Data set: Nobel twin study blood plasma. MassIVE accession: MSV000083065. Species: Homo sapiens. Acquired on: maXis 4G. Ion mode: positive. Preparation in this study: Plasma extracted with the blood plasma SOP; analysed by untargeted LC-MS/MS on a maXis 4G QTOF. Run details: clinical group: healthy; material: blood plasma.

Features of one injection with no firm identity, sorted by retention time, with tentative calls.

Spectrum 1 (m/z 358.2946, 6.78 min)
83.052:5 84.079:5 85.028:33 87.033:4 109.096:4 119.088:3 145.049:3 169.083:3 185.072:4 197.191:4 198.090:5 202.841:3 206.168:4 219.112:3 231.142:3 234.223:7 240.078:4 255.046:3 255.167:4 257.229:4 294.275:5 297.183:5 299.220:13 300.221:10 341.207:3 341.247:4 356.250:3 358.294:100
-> Best ion formula, uncertain: C20H40NO4+.

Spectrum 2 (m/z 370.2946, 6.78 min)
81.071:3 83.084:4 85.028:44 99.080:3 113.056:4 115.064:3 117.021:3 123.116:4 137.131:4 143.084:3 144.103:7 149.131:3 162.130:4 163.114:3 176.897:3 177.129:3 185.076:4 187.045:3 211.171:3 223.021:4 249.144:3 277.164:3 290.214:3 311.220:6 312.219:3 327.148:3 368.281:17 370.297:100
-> Mass differences fit C3H9N to 311.220. Low-mass fragments fit 143.084 C11H11+, 123.116 C9H15+, 99.080 C6H11O+, 85.028 C4H5O2+.

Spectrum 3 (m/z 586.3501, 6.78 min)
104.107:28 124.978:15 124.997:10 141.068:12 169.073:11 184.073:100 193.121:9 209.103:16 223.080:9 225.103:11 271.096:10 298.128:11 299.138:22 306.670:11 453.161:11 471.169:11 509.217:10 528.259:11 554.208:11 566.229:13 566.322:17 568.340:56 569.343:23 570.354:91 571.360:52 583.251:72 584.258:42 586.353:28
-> Probably PC 22:4, C30H52NO8P, as [M+H]+.

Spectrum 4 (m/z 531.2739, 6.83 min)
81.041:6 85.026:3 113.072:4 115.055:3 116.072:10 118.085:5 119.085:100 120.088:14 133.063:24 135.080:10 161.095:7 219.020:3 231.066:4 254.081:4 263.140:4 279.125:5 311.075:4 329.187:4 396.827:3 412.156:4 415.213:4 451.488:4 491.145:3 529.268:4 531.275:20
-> Low-mass fragments fit 135.080 C9H11O+, 119.085 C9H11+.

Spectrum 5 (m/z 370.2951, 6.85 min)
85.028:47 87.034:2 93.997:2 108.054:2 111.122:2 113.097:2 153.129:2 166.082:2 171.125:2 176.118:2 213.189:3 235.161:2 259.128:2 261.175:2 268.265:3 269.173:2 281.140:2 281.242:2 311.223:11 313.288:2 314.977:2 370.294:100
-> Composition C21H40NO4+; not identified further. This scan alone may not settle the call. (p = 0.97).
Fragment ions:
- 370.294 = precursor
- 85.028 = C4H5O2+

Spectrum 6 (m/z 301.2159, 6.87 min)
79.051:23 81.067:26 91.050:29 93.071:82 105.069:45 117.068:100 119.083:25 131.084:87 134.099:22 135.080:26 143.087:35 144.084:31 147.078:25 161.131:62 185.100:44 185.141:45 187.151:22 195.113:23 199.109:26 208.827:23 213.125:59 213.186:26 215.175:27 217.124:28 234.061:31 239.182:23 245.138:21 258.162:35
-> Low-mass fragments fit 135.080 C9H11O+, 105.069 C8H9+.

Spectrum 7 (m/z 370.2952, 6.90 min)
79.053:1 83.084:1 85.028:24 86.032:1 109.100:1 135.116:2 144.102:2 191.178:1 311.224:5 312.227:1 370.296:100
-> Formula candidates: C21H40NO4+ (score 0.69, explains 61%). If C21H40NO4+: fragment formulas: 144.102 C7H14NO2+, 135.116 C10H15+, 109.100 C8H13+, 85.028 C4H5O2+, 79.053 C6H7+. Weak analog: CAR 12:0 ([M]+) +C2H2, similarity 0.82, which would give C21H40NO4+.

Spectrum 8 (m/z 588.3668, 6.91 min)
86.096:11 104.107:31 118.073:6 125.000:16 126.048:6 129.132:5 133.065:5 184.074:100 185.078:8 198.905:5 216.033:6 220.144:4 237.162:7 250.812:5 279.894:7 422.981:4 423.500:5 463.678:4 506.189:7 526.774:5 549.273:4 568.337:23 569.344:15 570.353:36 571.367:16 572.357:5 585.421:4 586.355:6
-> Tentatively the lipid PC 22:3 (C30H54NO8P, [M+H]+). This scan alone may not settle the call. (p = 0.69).
Fragment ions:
- 570.353 = C30H53NO7P+ loss of H2O
- 569.344 = C30H52NO7P+•
- 133.065 = C9H9O+
- 125.000 = C2H6O4P+
- 104.107 = C5H14NO+
- 86.096 = C5H12N+
